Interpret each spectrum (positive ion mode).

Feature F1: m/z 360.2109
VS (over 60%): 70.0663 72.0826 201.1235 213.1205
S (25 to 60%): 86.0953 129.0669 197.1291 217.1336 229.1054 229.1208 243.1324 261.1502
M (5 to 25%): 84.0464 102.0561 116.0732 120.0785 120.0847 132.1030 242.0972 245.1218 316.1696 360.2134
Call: C16H30N3O6+; most likely C16H29N3O6 as [M+H]+. No structure assigned. Observed at 7.4 min.

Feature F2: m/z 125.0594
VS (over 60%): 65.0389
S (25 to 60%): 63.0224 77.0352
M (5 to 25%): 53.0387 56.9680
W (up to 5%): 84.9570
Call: C7H9O2+; most likely C7H8O2 as [M+H]+. No structure assigned. (p = 0.84). Observed at 7.5 min.
Peak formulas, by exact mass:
- m/z 53.0387 C4H5+ (loss of C3H4O2)
- m/z 63.0224 C5H3+ (loss of C2H6O2)
- m/z 65.0389 C5H5+ (loss of C2H4O2)
Candidates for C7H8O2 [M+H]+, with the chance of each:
- 0.11 4-Methoxyphenol, COc1ccc(O)cc1
- 0.05 methyl 3-methylidenecyclobutene-1-carboxylate, C=C1C=C(C(=O)OC)C1
- 0.84 other

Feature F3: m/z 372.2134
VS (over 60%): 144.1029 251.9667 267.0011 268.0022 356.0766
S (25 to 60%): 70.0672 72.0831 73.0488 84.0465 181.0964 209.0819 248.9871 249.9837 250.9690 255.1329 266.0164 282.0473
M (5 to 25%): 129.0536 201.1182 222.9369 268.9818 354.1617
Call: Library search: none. Formula: undetermined. Low-mass fragments fit 144.1029 C7H14NO2+. Observed at 7.7 min.

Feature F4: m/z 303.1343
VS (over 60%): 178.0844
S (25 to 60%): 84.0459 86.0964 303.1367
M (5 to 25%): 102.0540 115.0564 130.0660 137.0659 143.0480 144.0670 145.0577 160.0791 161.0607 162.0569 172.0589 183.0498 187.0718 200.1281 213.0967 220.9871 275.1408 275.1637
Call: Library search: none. Formula: undetermined. Precursor loses CO to 275.1408. Low-mass fragments fit 130.0660 C9H8N+, 102.0540 C4H8NO2+, 86.0964 C5H12N+. Observed at 7.6 min.

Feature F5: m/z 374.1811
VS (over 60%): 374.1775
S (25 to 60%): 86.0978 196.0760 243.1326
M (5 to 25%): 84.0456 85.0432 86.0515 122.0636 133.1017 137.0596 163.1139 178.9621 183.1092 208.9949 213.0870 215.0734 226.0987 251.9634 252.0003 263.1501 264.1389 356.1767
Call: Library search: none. Formula: undetermined. Low-mass fragments fit 133.1017 C10H13+, 84.0456 C4H6NO+. Observed at 7.6 min.

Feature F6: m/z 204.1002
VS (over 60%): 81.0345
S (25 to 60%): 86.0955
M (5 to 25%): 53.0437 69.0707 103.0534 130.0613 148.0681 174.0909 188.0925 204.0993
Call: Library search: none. Tentative formulas, best first: C12H14NO2+ (score 0.59, explains 57%). If right, neutral C12H13NO2, [M+H]+. Assuming C12H14NO2+: fragment formulas: 174.0909 C11H12NO+, 103.0534 C8H7+, 81.0345 C5H5O+, 69.0707 C5H9+. Precursor loses CH2O to 174.0909. Observed at 7.6 min.

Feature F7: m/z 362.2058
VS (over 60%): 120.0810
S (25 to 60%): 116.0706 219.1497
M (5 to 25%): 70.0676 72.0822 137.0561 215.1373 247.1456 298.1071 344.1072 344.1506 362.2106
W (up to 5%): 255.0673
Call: [M+H]+ of C19H27N3O4; a weak lead is Phe-Val-Pro, CC(C)C(NC(=O)C(N)Cc1ccccc1)C(=O)N1CCCC1C(=O)O or something close to it. Likely class: Carboxylic acids and derivatives. (p = 0.61). Observed at 7.5 min.
Peak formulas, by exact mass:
- m/z 116.0706 C5H10NO2+
- m/z 120.0810 C8H10N+
- m/z 137.0561 C3H9N2O4+
- m/z 219.1497 C13H19N2O+
- m/z 247.1456 C14H19N2O2+
- m/z 362.2106 C19H28N3O4+ (precursor)
Candidates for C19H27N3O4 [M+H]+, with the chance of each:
- 0.61 Phe-Val-Pro, CC(C)C(NC(=O)C(N)Cc1ccccc1)C(=O)N1CCCC1C(=O)O
- 0.39 other

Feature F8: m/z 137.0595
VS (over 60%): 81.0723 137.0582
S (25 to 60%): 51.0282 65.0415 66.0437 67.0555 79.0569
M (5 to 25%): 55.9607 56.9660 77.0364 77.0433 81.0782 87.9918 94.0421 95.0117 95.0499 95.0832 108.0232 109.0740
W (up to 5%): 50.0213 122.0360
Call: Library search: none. Formula: undetermined. Precursor loses C2H2O to 95.0499. Low-mass fragments fit 95.0499 C6H7O+. Observed at 7.6 min.

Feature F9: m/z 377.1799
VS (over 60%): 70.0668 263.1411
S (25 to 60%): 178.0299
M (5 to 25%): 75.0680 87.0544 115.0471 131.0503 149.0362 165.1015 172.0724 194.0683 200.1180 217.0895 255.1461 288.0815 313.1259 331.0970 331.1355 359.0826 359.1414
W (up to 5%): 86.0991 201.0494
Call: C18H25N4O5+; most likely C18H24N4O5 as [M+H]+. No structure assigned. (p = 0.81). Observed at 7.7 min.
Peak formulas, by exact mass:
- m/z 87.0544 C3H7N2O+
- m/z 131.0503 C9H7O+
- m/z 165.1015 C9H13N2O+
- m/z 172.0724 C6H10N3O3+
- m/z 200.1180 C12H14N3+
- m/z 201.0494 C7H9N2O5+
- m/z 255.1461 C11H19N4O3+
Candidates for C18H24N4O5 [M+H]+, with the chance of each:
- 0.11 NCC(=O)NCC(=O)N1CCCC1C(=O)NC(Cc1ccccc1)C(=O)O (in silico)
- 0.09 Asn-Pro-Phe, NC(=O)CC(N)C(=O)N1CCCC1C(=O)NC(Cc1ccccc1)C(=O)O
- 0.80 other

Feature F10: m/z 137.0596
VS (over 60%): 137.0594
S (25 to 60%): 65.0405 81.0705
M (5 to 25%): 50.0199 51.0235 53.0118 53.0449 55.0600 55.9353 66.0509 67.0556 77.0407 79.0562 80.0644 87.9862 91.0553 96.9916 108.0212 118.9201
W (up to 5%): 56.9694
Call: C8H9O2+; most likely C8H8O2 as [M+H]+. No structure assigned. Observed at 7.5 min.

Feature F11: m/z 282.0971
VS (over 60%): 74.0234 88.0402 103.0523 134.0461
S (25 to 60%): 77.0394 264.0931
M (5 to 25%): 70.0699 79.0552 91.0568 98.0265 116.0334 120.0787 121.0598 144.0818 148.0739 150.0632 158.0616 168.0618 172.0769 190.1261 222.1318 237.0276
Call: C13H16NO6+; most likely C13H15NO6 as [M+H]+. No structure assigned. Observed at 7.7 min.

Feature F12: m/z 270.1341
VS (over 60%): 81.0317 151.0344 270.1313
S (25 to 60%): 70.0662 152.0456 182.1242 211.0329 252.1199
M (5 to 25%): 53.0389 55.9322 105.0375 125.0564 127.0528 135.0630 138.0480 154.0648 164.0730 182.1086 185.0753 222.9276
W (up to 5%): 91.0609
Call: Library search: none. Formula: undetermined. Low-mass fragments fit 70.0662 C4H8N+, 53.0389 C4H5+. Observed at 7.6 min.

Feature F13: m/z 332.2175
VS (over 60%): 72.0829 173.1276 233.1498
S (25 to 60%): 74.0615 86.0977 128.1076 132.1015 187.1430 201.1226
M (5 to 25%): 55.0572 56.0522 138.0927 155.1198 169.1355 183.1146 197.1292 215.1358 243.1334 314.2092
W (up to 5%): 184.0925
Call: Ion formula C15H30N3O5+; adduct and structure open. Likely class: Polypeptides. (p = 1.00). Observed at 7.8 min.
Peak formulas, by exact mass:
- m/z 128.1076 C7H14NO+
- m/z 132.1015 C6H14NO2+
- m/z 173.1276 C8H17N2O2+
- m/z 184.0925 C4H14N3O5+
- m/z 187.1430 C9H19N2O2+
- m/z 197.1292 C10H17N2O2+
- m/z 201.1226 C9H17N2O3+
- m/z 233.1498 C10H21N2O4+ (loss of C5H9NO)
- m/z 243.1334 C11H19N2O4+ (loss of C4H11NO)
- m/z 314.2092 C15H28N3O4+ (loss of H2O)

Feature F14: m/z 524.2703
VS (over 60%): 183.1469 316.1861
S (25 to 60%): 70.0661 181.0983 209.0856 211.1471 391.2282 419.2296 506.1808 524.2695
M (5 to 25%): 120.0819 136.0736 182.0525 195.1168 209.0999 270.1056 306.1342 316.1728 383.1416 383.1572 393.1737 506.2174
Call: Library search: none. Formula: undetermined. Low-mass fragments fit 120.0819 C8H10N+, 70.0661 C4H8N+. Observed at 7.8 min.

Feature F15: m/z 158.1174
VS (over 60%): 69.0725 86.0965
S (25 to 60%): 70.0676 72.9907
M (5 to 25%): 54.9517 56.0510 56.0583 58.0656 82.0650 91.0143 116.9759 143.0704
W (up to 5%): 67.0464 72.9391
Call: Ion formula C8H16NO2+; adduct and structure open. A better scan would help confirm this. Much of the strong signal is not assigned to this ion. Observed at 7.5 min.

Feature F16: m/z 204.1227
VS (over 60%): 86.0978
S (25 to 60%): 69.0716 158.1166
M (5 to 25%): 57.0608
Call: Ion formula probably C9H18NO4+. This ion alone may not settle the call. Observed at 7.5 min.

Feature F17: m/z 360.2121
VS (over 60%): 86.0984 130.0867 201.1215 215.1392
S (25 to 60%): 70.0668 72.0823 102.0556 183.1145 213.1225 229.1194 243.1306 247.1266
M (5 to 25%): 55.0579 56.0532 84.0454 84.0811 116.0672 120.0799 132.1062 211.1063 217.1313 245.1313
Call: Ion formula probably C16H30N3O6+. A better scan would help confirm this. Observed at 7.8 min.

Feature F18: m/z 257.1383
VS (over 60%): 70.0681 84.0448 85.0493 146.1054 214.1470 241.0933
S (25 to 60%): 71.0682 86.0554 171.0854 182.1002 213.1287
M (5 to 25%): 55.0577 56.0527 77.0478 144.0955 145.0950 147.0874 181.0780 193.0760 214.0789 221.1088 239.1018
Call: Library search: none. Formula: undetermined. Low-mass fragments fit 84.0448 C4H6NO+. Observed at 7.6 min.

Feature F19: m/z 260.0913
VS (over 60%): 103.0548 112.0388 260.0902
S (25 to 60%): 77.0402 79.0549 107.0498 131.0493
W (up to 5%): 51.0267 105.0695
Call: Ion formula probably C14H14NO4+. (p = 0.54). Observed at 7.8 min.
Peak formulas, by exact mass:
- m/z 79.0549 C6H7+
- m/z 103.0548 C8H7+
- m/z 105.0695 C8H9+
- m/z 107.0498 C7H7O+
- m/z 112.0388 C5H6NO2+
- m/z 131.0493 C9H7O+
- m/z 260.0902 C14H14NO4+ (precursor)

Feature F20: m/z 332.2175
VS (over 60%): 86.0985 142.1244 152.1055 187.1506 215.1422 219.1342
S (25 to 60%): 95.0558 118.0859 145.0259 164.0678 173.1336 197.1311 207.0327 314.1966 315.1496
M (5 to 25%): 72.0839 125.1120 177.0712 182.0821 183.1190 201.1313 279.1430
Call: Ion formula C15H30N3O5+; adduct and structure open. A better scan would help confirm this. Observed at 7.4 min.

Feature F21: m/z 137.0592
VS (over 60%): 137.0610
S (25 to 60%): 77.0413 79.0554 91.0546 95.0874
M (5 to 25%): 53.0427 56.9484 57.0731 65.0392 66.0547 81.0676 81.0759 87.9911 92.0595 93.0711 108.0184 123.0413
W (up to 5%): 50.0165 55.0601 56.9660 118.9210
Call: C8H9O2+; most likely C8H8O2 as [M+H]+. No structure assigned. Observed at 7.5 min.

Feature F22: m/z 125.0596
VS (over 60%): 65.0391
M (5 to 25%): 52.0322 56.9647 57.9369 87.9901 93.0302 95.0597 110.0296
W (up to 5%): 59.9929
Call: [M+H]+ of C7H8O2, probably Guaiacol, COc1ccccc1O. Likely class: Phenols. (p = 0.75). Observed at 7.6 min.
Peak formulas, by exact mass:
- m/z 65.0391 C5H5+ (loss of C2H4O2)
Candidates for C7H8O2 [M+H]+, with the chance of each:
- 0.75 Guaiacol, COc1ccccc1O
- 0.08 4-methoxycyclohexa-2,4-dien-1-one, COC1=CCC(=O)C=C1
- 0.04 methyl cyclopenta-1,4-diene-1-carboxylate, COC(=O)C1=CCC=C1
- 0.04 5-methoxycyclohexa-2,4-dien-1-one, COC1=CC=CC(=O)C1
- 0.09 other

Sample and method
Source given for the study: vinegar
Acquired on: Agilent 5977B,  TripleTOF5600
Material: commercial vinegar
Dataset: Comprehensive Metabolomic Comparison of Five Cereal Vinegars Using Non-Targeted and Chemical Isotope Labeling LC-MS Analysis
Tags: GC-MS, LC-MS
